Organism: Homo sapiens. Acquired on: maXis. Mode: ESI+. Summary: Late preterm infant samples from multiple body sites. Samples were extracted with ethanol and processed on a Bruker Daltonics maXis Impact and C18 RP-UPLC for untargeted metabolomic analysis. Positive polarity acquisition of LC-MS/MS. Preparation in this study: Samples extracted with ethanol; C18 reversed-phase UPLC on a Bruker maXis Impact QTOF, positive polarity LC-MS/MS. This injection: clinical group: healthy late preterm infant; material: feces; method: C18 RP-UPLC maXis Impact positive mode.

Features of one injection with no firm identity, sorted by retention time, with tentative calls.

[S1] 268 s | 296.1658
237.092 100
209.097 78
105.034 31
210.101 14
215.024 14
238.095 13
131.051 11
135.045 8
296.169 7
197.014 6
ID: Best ion formula, uncertain: C19H22NO2+.

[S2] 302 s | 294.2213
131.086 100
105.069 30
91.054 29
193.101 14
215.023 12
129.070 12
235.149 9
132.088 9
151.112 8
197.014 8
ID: Peaks explained: 193.101 C15H13+, 131.086 C10H11+, 105.069 C8H9+, 91.054 C7H7+. Best ion formula, uncertain: C21H28N+.

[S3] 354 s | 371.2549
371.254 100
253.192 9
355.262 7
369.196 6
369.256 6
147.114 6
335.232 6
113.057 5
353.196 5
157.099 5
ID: Mass differences fit 2 H2O to 335.232.

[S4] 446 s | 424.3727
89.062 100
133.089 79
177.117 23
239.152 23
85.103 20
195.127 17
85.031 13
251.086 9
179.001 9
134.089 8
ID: No confident match or formula.
